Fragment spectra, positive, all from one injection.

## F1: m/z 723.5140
strong (>30%): 549.487 [C35H65O4+] 550.491 551.502 [C35H67O4+] 552.506
medium (5-30%): 251.236 [C17H31O+] 299.262 325.275 327.288 [C20H39O3+] 553.503
weak (<5%): 225.226 721.460
Interpretation: Likely formula C38H75O10P ([M+H]+, ion C38H76O10P+). Class: Glycerophospholipids. This scan alone may not settle the call. Estimated probability 0.93. Retention 7.9 min.

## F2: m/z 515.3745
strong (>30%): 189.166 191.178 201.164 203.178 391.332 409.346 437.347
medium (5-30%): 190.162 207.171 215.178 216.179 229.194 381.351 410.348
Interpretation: Tentative composition C32H51O5+. This scan alone may not settle the call. Retention 7.9 min.

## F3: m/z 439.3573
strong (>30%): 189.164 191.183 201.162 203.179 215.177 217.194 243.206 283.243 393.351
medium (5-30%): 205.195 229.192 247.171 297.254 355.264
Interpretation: Ion formula C30H47O2+; adduct and structure open. Retention 7.7 min.

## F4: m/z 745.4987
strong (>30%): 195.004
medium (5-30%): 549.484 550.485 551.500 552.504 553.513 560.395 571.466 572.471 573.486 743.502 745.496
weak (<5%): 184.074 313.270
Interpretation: Ion formula C38H75NaO10P+; adduct and structure open. Retention 7.6 min.

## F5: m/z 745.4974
strong (>30%): 195.003 [C3H9NaO6P+]
medium (5-30%): 196.004 501.251 549.485 550.494 551.501 552.508 571.471 573.488 [C37H65O4+] 743.472 745.499 [C38H75NaO10P+ (precursor)]
weak (<5%): 179.107 [C11H15O2+] 269.205 742.959
Interpretation: Tentative composition C38H75NaO10P+. Retention 7.8 min.

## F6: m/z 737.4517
strong (>30%): 549.486 [C35H65O4+] 550.488 551.498 737.448 [C39H71KO8P+ (precursor)]
medium (5-30%): 184.075 427.241 459.227 [C21H41KO6P+] 519.287 573.414 574.412 735.504
weak (<5%): 263.234 552.501 735.444
Interpretation: Tentative composition C39H71KO8P+. Another ion of the same compound would help confirm this. Estimated probability 0.73. Retention 7.9 min.

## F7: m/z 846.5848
strong (>30%): 184.073 [C5H15NO4P+] 808.000
medium (5-30%): 185.077 675.968 728.482 [C39H71NO9P+] 796.550 [C44H79NO9P+ (loss of CH6O2)] 809.006 846.587 [C45H85NO11P+ (precursor)]
weak (<5%): 674.443 778.535 786.422 797.550 815.569 844.561
Interpretation: Tentative composition C45H85NO11P+. Estimated probability 0.57. Retention 7.8 min.

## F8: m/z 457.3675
strong (>30%): 191.178 203.178 [C15H23+]
medium (5-30%): 189.165 [C14H21+] 192.182 201.165 204.185 205.191 217.198 249.185 [C16H25O2+] 297.260 393.348 439.353
weak (<5%): 193.119 231.207
Interpretation: Ion formula C30H49O3+; adduct and structure open. This scan alone may not settle the call. Estimated probability 0.98. Retention 7.7 min.

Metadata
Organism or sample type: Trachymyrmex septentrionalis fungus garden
Acquired on: maXis
Method: C18 reversed phase, ESI, maXis Q-TOF
Extract: dichloromethane/methanol
Material: fungus garden
Dataset: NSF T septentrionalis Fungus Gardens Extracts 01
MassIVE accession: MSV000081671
